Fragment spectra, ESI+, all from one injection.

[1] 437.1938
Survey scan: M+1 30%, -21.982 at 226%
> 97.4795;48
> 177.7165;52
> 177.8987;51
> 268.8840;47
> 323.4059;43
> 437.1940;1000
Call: Ion formula probably C24H30NaO6+. This ion alone may not settle the call. It comes off at 11.4 min. Collision energy 25.

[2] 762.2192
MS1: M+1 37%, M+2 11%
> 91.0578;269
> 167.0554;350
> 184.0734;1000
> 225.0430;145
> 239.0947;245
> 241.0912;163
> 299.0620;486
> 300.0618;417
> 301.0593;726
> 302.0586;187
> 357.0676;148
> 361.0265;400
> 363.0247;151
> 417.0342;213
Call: Not annotated. It comes off at 11.5 min. Collision energy 25.

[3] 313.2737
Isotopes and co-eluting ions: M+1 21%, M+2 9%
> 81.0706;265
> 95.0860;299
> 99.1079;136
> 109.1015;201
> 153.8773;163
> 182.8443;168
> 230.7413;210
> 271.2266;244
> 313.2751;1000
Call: Ion formula C19H37O3+; adduct and structure open. Possibly formed in the source. It comes off at 11.7 min. Collision energy 25.

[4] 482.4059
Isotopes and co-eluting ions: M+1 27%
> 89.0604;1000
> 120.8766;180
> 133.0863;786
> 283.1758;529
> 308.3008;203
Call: Likely formula C25H52O7 ([M+NH4]+, ion C25H56NO7+). Likely class: Organooxygen compounds. This scan alone may not settle the call. It comes off at 11.8 min. Collision energy 25.
Structure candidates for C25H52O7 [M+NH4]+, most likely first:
  CCCCCCCCCCCCCOCCOCCOCCOCCOCCOCCO: 0.25
  CCCCCCCCCCCC(C)OCCOCCOCCOCCOCCOCCO (in silico): 0.05
  other: 0.70
Assigned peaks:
  283.1758 = C12H27O7+ loss of C13H29N

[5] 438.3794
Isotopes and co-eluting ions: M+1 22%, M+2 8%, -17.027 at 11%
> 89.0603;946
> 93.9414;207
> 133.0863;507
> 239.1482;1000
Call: Ion formula C23H52NO6+; adduct and structure open. Likely class: Organooxygen compounds. It comes off at 11.8 min. Collision energy 25.

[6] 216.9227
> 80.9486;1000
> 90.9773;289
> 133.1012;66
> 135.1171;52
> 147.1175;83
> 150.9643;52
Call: Likely salt cluster ion: C2H2O4ClNa4+. It comes off at 11.8 min. Collision energy 25.

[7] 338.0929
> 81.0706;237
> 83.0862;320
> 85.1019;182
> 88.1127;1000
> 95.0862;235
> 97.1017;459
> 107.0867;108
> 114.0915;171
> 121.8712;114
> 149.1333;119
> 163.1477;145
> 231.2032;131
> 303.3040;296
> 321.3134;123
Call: By mass alone: 114.0915 C6H12NO+, 97.1017 C7H13+, 95.0862 C7H11+, 88.1127 C5H14N+, 85.1019 C6H13+, 83.0862 C6H11+, 81.0706 C6H9+. The spectrum may be mixed. It comes off at 12.2 min. Collision energy 25.

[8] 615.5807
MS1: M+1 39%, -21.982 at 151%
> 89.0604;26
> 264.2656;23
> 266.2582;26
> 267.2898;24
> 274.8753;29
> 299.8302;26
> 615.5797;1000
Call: Ion formula C38H76N2NaO2+; adduct and structure open. This ion alone may not settle the call. It comes off at 12.3 min. Collision energy 25.

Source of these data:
Organism or sample type: Homo sapiens
Mass spectrometer: Thermo Q Exactive Orbitrap
Sample: blank or medium control
Sample: medium: DMEM with 10% fetal bovine serum; method: positive ion mode; extract: methanol-chloroform lipid extraction; material: renal cancer cells; genotype: control shRNA (shNC); strain: RCC4
Study: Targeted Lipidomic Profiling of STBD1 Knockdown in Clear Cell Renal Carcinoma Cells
